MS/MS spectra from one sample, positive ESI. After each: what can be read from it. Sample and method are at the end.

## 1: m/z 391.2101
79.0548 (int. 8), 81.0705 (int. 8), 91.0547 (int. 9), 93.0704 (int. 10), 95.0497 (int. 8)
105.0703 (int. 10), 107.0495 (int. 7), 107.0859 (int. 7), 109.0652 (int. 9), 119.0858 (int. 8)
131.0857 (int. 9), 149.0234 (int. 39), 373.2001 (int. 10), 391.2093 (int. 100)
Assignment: Mass differences fit H2O to 373.2001. Ranked ion formulas (unconfirmed): C22H31O6+ (95% of fragment height). If C22H31O6+: fragment formulas: 149.0234 C8H5O3+, 119.0858 C9H11+, 109.0652 C7H9O+, 107.0859 C8H11+, 107.0495 C7H7O+, 105.0703 C8H9+, 95.0497 C6H7O+, 93.0704 C7H9+, 91.0547 C7H7+, 81.0705 C6H9+, 79.0548 C6H7+. Eluted at 405 s.

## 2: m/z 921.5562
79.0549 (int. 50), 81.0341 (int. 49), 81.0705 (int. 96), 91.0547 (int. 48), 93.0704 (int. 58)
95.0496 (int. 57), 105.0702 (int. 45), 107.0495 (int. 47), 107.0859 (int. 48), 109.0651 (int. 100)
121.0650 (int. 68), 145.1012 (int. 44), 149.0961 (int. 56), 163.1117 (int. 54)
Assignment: Ion formula probably C50H81O15+. Eluted at 542 s.
Assigned peaks: 79.0549: C6H7+ | 81.0341: C5H5O+ | 81.0705: C6H9+ | 91.0547: C7H7+ | 93.0704: C7H9+ | 95.0496: C6H7O+ | 105.0702: C8H9+ | 107.0495: C7H7O+ | 107.0859: C8H11+ | 109.0651: C7H9O+ | 121.0650: C8H9O+ | 149.0961: C10H13O+ | 163.1117: C11H15O+

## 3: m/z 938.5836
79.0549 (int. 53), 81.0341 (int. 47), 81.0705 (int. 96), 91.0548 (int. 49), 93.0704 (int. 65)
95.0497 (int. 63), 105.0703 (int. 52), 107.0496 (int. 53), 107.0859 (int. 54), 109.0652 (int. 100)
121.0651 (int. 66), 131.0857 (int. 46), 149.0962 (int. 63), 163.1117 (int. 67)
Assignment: Ion C50H84NO15+, likely [M+NH4]+ of C50H80O15; structure open. Eluted at 538 s.
Assigned peaks: 79.0549: C6H7+ | 81.0341: C5H5O+ | 81.0705: C6H9+ | 91.0548: C7H7+ | 93.0704: C7H9+ | 95.0497: C6H7O+ | 105.0703: C8H9+ | 107.0496: C7H7O+ | 107.0859: C8H11+ | 109.0652: C7H9O+ | 121.0651: C8H9O+ | 149.0962: C10H13O+ | 163.1117: C11H15O+

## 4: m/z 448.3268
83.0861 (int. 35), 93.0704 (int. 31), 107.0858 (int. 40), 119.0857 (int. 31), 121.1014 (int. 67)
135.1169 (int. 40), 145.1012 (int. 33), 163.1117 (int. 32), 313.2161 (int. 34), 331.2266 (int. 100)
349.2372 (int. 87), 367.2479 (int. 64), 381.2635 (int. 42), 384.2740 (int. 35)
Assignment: Ranked ion formulas (unconfirmed): C23H46NO7+ (95% of fragment height). If C23H46NO7+: assigned ions: 384.2740 C21H38NO5+, 381.2635 C22H37O5+, 367.2479 C21H35O5+, 349.2372 C21H33O4+, 331.2266 C21H31O3+, 163.1117 C11H15O+, 135.1169 C10H15+, 119.0857 C9H11+, 107.0858 C8H11+, 93.0704 C7H9+, 83.0861 C6H11+. Eluted at 518 s.

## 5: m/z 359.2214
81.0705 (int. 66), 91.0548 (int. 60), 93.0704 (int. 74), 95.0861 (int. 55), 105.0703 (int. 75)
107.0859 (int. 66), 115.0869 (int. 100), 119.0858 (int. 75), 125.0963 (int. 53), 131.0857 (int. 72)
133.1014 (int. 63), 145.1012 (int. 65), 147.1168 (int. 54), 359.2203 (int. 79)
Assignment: Ion C22H31O4+, likely [M+H]+ of C22H30O4; structure open. Eluted at 509 s.
Assigned peaks: 81.0705: C6H9+ | 91.0548: C7H7+ | 93.0704: C7H9+ | 95.0861: C7H11+ | 105.0703: C8H9+ | 107.0859: C8H11+ | 119.0858: C9H11+ | 125.0963: C8H13O+ | 147.1168: C11H15+ | 359.2203: C22H31O4+ precursor

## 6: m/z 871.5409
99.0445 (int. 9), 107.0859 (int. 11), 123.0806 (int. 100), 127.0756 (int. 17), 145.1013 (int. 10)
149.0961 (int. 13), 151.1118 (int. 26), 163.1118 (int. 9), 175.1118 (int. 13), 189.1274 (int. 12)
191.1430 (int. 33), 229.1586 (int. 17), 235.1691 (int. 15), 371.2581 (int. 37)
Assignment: Small ions: 163.1118 C11H15O+, 151.1118 C10H15O+, 149.0961 C10H13O+, 127.0756 C7H11O2+, 107.0859 C8H11+, 99.0445 C5H7O2+. Eluted at 540 s.

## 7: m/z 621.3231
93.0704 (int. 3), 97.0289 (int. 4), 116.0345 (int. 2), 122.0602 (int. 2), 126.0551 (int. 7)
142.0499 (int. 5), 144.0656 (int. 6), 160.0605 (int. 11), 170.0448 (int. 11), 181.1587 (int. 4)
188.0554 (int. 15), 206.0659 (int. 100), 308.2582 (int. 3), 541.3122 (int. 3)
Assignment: Small ions: 160.0605 C6H10NO4+, 144.0656 C6H10NO3+, 126.0551 C6H8NO2+. Eluted at 401 s.

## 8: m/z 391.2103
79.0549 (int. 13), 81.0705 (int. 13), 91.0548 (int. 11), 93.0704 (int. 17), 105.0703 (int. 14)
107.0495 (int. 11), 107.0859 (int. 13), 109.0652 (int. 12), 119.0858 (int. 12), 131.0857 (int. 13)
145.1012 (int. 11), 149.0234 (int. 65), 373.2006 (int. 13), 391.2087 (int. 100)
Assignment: Mass differences fit H2O to 373.2006. Ranked ion formulas (unconfirmed): C22H31O6+ (100% of fragment height). If C22H31O6+: fragment formulas: 373.2006 C22H29O5+, 149.0234 C8H5O3+, 119.0858 C9H11+, 109.0652 C7H9O+, 107.0859 C8H11+, 107.0495 C7H7O+, 105.0703 C8H9+, 93.0704 C7H9+, 91.0548 C7H7+, 81.0705 C6H9+, 79.0549 C6H7+. Eluted at 431 s.

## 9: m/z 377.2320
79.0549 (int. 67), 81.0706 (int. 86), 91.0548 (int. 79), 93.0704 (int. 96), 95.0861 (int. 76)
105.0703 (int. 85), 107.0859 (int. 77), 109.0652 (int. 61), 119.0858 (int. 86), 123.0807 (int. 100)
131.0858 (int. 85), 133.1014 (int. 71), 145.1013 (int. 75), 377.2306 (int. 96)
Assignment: Ion C22H33O5+, likely [M+H]+ of C22H32O5; structure open. Eluted at 483 s.
Assigned peaks: 79.0549: C6H7+ | 81.0706: C6H9+ | 91.0548: C7H7+ | 93.0704: C7H9+ | 95.0861: C7H11+ | 105.0703: C8H9+ | 107.0859: C8H11+ | 109.0652: C7H9O+ | 119.0858: C9H11+ | 377.2306: C22H33O5+ precursor

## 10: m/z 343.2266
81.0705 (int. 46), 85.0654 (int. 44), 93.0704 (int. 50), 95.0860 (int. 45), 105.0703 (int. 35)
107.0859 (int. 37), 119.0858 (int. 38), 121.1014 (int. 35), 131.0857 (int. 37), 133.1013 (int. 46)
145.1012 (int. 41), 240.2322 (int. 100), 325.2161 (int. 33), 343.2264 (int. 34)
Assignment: The ion is C22H31O3+. Eluted at 522 s.
Ranked candidates for C22H32O4 [M+H-H2O]+: 0.17 Iloprost, CC#CCC(C)C(O)C=CC1C(O)CC2CC(=CCCCC(=O)O)CC21 | 0.83 none of these
Assigned peaks: 81.0705: C6H9+ | 85.0654: C5H9O+ | 93.0704: C7H9+ | 95.0860: C7H11+ | 105.0703: C8H9+ | 107.0859: C8H11+ | 119.0858: C9H11+ | 325.2161: C22H29O2+ (H2O lost) | 343.2264: C22H31O3+ precursor

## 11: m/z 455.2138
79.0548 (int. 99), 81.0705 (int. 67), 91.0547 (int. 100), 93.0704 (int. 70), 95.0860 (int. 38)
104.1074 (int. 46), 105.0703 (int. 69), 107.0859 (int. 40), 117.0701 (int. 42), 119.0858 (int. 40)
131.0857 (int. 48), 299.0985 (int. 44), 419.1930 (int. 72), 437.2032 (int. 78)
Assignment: Mass differences fit H2O to 437.2032, 2 H2O to 419.1930. Small ions: 119.0858 C9H11+, 117.0701 C9H9+, 107.0859 C8H11+, 105.0703 C8H9+, 104.1074 C5H14NO+, 95.0860 C7H11+, 93.0704 C7H9+, 91.0547 C7H7+, 81.0705 C6H9+, 79.0548 C6H7+. Ranked ion formulas (unconfirmed): C20H31N4O8+ (100% of fragment height). Eluted at 407 s.

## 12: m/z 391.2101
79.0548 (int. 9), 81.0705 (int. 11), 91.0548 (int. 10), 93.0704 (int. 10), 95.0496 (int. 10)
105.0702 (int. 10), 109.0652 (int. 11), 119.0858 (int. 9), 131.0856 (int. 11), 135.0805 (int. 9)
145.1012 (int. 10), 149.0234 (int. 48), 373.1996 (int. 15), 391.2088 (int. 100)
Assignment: Ion formula probably C20H32NaO6+. Another ion of the same compound would help confirm this. Eluted at 392 s.
Assigned peaks: 79.0548: C6H7+ | 81.0705: C6H9+ | 91.0548: C7H7+ | 93.0704: C7H9+ | 95.0496: C6H7O+ | 105.0702: C8H9+ | 109.0652: C7H9O+ | 119.0858: C9H11+ | 135.0805: C9H11O+ | 149.0234: C8H5O3+ | 373.1996: C20H30NaO5+ (H2O lost) | 391.2088: C20H32NaO6+ precursor

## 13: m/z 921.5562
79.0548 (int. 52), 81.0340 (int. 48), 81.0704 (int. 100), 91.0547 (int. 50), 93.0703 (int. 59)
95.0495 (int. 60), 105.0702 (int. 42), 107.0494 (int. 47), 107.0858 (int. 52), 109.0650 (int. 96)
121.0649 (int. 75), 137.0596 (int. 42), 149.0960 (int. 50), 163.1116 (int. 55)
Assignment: Ion formula probably C50H81O15+. Eluted at 530 s.
Assigned peaks: 79.0548: C6H7+ | 81.0340: C5H5O+ | 81.0704: C6H9+ | 91.0547: C7H7+ | 93.0703: C7H9+ | 95.0495: C6H7O+ | 105.0702: C8H9+ | 107.0494: C7H7O+ | 107.0858: C8H11+ | 109.0650: C7H9O+ | 121.0649: C8H9O+ | 137.0596: C8H9O2+ | 149.0960: C10H13O+ | 163.1116: C11H15O+

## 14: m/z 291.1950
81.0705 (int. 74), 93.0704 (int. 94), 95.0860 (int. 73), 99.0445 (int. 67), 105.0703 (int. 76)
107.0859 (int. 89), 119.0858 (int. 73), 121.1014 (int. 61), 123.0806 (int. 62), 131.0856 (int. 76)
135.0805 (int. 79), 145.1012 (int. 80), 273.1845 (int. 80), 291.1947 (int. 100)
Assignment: The ion is C18H27O3+. A better scan would help confirm this. Eluted at 461 s.
Assigned peaks: 81.0705: C6H9+ | 93.0704: C7H9+ | 95.0860: C7H11+ | 99.0445: C5H7O2+ | 105.0703: C8H9+ | 107.0859: C8H11+ | 119.0858: C9H11+ | 135.0805: C9H11O+ | 273.1845: C18H25O2+ (H2O lost) | 291.1947: C18H27O3+ precursor

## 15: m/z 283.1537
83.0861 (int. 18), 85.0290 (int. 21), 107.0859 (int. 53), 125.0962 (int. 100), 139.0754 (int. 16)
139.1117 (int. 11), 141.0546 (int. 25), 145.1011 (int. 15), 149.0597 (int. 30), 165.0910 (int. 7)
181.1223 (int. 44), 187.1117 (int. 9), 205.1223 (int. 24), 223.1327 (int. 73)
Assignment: Ion C15H23O5+, likely [M+H]+ of C15H22O5; structure open. Eluted at 472 s.
Assigned peaks: 83.0861: C6H11+ | 85.0290: C4H5O2+ | 107.0859: C8H11+ | 125.0962: C8H13O+ | 139.0754: C8H11O2+ | 139.1117: C9H15O+ | 141.0546: C7H9O3+ | 149.0597: C9H9O2+ | 165.0910: C10H13O2+ | 181.1223: C11H17O2+ | 187.1117: C13H15O+ (C2H8O4 lost) | 205.1223: C13H17O2+ (C2H6O3 lost) | 223.1327: C13H19O3+ (C2H4O2 lost)

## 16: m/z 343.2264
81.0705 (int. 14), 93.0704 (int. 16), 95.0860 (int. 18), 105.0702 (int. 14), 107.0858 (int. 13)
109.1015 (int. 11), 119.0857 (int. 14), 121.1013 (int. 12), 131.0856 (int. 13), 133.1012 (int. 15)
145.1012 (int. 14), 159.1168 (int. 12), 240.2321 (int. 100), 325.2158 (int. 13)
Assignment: Ion formula probably C22H31O3+. Eluted at 516 s.
Assigned peaks: 81.0705: C6H9+ | 93.0704: C7H9+ | 95.0860: C7H11+ | 105.0702: C8H9+ | 107.0858: C8H11+ | 109.1015: C8H13+ | 119.0857: C9H11+ | 159.1168: C12H15+ | 325.2158: C22H29O2+ (H2O lost)

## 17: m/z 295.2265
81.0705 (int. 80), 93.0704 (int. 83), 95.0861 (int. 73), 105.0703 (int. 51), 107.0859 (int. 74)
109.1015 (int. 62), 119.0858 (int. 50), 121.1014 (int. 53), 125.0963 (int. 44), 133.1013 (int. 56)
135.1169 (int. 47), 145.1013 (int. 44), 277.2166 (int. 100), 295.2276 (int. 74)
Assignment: The ion is C18H31O3+. A better scan would help confirm this. Eluted at 508 s.
Assigned peaks: 81.0705: C6H9+ | 93.0704: C7H9+ | 95.0861: C7H11+ | 105.0703: C8H9+ | 107.0859: C8H11+ | 109.1015: C8H13+ | 119.0858: C9H11+ | 125.0963: C8H13O+ | 135.1169: C10H15+ | 277.2166: C18H29O2+ (H2O lost) | 295.2276: C18H31O3+ precursor

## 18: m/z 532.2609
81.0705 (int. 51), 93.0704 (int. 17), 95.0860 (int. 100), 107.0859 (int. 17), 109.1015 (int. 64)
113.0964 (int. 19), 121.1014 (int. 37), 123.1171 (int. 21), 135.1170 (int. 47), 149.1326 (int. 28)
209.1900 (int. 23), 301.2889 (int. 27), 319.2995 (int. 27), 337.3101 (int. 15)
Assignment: Small ions: 149.1326 C11H17+, 135.1170 C10H15+, 123.1171 C9H15+, 113.0964 C7H13O+, 109.1015 C8H13+, 107.0859 C8H11+, 95.0860 C7H11+, 93.0704 C7H9+, 81.0705 C6H9+. Eluted at 486 s.

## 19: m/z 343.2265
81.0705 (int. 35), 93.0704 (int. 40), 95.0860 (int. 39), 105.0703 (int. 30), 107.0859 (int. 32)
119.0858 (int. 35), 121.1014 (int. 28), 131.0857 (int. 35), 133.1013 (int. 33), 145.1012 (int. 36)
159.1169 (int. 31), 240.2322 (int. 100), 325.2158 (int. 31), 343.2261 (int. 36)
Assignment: The ion is C22H31O3+. Eluted at 528 s.
Assigned peaks: 81.0705: C6H9+ | 93.0704: C7H9+ | 95.0860: C7H11+ | 105.0703: C8H9+ | 107.0859: C8H11+ | 119.0858: C9H11+ | 159.1169: C12H15+ | 325.2158: C22H29O2+ (H2O lost) | 343.2261: C22H31O3+ precursor

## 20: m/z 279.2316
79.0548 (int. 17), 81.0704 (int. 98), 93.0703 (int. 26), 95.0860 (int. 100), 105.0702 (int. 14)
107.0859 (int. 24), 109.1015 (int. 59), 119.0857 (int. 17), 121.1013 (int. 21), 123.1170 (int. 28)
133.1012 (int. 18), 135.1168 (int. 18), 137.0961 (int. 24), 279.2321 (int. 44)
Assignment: Likely the lipid FA 18:3 (C18H30O2, [M+H]+). Eluted at 541 s.
Assigned peaks: 79.0548: C6H7+ | 81.0704: C6H9+ | 93.0703: C7H9+ | 95.0860: C7H11+ | 105.0702: C8H9+ | 107.0859: C8H11+ | 109.1015: C8H13+ | 119.0857: C9H11+ | 123.1170: C9H15+ | 135.1168: C10H15+ | 137.0961: C9H13O+ | 279.2321: C18H31O2+ precursor

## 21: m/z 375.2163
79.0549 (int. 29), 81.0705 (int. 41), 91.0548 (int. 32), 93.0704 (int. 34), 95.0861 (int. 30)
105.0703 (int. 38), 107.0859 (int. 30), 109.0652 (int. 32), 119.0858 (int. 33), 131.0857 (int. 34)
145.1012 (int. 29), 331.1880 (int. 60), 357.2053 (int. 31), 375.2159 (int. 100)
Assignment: Ion C22H31O5+, likely [M+H]+ of C22H30O5; structure open. Eluted at 417 s.
Assigned peaks: 79.0549: C6H7+ | 81.0705: C6H9+ | 91.0548: C7H7+ | 93.0704: C7H9+ | 95.0861: C7H11+ | 105.0703: C8H9+ | 107.0859: C8H11+ | 109.0652: C7H9O+ | 119.0858: C9H11+ | 375.2159: C22H31O5+ precursor

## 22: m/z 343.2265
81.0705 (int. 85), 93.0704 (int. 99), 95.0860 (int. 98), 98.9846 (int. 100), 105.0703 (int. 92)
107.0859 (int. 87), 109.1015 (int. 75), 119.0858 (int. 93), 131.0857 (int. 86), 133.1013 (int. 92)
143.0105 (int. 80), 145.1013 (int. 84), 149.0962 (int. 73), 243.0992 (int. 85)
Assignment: The ion is C22H31O3+. Eluted at 486 s.
Ranked candidates: 0.24 Iloprost, CC#CCC(C)C(O)C=CC1C(O)CC2CC(=CCCCC(=O)O)CC21 as [M+H-H2O]+ | 0.03 CCC1OC1CC=CCC=CCC=CCC=CC=CC1CCC(=O)O1 as [M+H]+ | 0.73 none of these
Assigned peaks: 81.0705: C6H9+ | 93.0704: C7H9+ | 95.0860: C7H11+ | 105.0703: C8H9+ | 107.0859: C8H11+ | 109.1015: C8H13+ | 119.0858: C9H11+ | 149.0962: C10H13O+

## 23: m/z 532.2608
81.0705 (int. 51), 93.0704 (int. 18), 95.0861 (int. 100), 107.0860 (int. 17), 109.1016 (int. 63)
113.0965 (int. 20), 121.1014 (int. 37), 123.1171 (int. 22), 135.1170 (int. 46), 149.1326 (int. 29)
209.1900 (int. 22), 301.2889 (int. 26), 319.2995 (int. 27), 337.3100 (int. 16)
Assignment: Small ions: 149.1326 C11H17+, 135.1170 C10H15+, 123.1171 C9H15+, 113.0965 C7H13O+, 109.1016 C8H13+, 107.0860 C8H11+, 95.0861 C7H11+, 93.0704 C7H9+, 81.0705 C6H9+. Eluted at 479 s.

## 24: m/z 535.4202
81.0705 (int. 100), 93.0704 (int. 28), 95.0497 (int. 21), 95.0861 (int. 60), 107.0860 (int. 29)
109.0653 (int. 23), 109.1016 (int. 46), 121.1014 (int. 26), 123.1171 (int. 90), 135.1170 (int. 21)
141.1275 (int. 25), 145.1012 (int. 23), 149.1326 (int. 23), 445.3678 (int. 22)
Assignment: Small ions: 149.1326 C11H17+, 141.1275 C9H17O+, 135.1170 C10H15+, 123.1171 C9H15+, 109.1016 C8H13+, 109.0653 C7H9O+, 107.0860 C8H11+, 95.0861 C7H11+, 95.0497 C6H7O+, 93.0704 C7H9+. Eluted at 485 s.

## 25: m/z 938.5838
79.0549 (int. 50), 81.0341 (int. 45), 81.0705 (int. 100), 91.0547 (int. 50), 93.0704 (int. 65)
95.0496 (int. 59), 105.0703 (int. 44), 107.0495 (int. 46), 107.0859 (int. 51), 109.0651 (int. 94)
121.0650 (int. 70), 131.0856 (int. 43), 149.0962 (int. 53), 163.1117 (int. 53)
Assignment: Ion C50H84NO15+, likely [M+NH4]+ of C50H80O15; structure open. Eluted at 544 s.
Assigned peaks: 79.0549: C6H7+ | 81.0341: C5H5O+ | 81.0705: C6H9+ | 91.0547: C7H7+ | 93.0704: C7H9+ | 95.0496: C6H7O+ | 105.0703: C8H9+ | 107.0495: C7H7O+ | 107.0859: C8H11+ | 109.0651: C7H9O+ | 121.0650: C8H9O+ | 149.0962: C10H13O+ | 163.1117: C11H15O+

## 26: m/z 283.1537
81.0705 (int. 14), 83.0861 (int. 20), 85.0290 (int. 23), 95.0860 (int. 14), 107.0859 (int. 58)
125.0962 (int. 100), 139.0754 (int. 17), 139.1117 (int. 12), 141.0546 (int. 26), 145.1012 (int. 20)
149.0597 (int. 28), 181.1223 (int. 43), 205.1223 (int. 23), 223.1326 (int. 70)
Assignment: Ion C15H23O5+, likely [M+H]+ of C15H22O5; structure open. Eluted at 479 s.
Assigned peaks: 81.0705: C6H9+ | 83.0861: C6H11+ | 85.0290: C4H5O2+ | 95.0860: C7H11+ | 107.0859: C8H11+ | 125.0962: C8H13O+ | 139.0754: C8H11O2+ | 139.1117: C9H15O+ | 141.0546: C7H9O3+ | 149.0597: C9H9O2+ | 181.1223: C11H17O2+ | 205.1223: C13H17O2+ (C2H6O3 lost) | 223.1326: C13H19O3+ (C2H4O2 lost)

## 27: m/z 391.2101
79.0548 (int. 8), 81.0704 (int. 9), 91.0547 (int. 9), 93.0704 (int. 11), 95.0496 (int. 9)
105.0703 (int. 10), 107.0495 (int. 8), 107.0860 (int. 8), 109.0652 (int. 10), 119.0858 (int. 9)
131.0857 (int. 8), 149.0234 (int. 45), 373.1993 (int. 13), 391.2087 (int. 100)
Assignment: Mass differences fit H2O to 373.1993. Ranked ion formulas (unconfirmed): C22H31O6+ (94% of fragment height). If C22H31O6+: peaks explained: 149.0234 C8H5O3+, 119.0858 C9H11+, 109.0652 C7H9O+, 107.0860 C8H11+, 107.0495 C7H7O+, 105.0703 C8H9+, 95.0496 C6H7O+, 93.0704 C7H9+, 91.0547 C7H7+, 81.0704 C6H9+, 79.0548 C6H7+. Eluted at 411 s.

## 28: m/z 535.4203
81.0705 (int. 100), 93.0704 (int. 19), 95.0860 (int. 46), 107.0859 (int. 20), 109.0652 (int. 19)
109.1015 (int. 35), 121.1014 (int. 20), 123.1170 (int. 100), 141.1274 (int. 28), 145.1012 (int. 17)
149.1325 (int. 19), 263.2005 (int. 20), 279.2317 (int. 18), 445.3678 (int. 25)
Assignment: Ranked ion formulas (unconfirmed): C29H59O8+ (100% of fragment height). The first would be C29H58O8 as [M+H]+. If C29H59O8+: peaks explained: 445.3678 C29H49O3+, 279.2317 C18H31O2+, 263.2005 C17H27O2+, 149.1325 C11H17+, 141.1274 C9H17O+, 123.1170 C9H15+, 109.1015 C8H13+, 109.0652 C7H9O+, 107.0859 C8H11+, 95.0860 C7H11+, 93.0704 C7H9+, 81.0705 C6H9+. Eluted at 479 s.

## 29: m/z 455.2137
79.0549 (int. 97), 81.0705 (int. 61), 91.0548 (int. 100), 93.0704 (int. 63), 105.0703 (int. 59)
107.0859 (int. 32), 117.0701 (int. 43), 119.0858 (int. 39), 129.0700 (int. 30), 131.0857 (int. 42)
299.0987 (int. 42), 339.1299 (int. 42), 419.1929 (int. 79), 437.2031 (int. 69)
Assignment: Mass differences fit H2O to 437.2031, 2 H2O to 419.1929. Ranked ion formulas (unconfirmed): C20H31N4O8+ (100% of fragment height). The first would be C20H30N4O8 as [M+H]+. If C20H31N4O8+: assigned ions: 437.2031 C20H29N4O7+, 419.1929 C20H27N4O6+, 339.1299 C14H19N4O6+, 299.0987 C11H15N4O6+, 129.0700 C10H9+, 119.0858 C9H11+, 117.0701 C9H9+, 107.0859 C8H11+, 105.0703 C8H9+, 93.0704 C7H9+, 91.0548 C7H7+, 81.0705 C6H9+, 79.0549 C6H7+. Eluted at 401 s.

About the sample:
Source given for the study: environmental samples
MS platform: Q Exactive
Setting: sea foam
Extract: PPL solid-phase extraction
Material: seawater dissolved organic matter
Method: positive mode
Study: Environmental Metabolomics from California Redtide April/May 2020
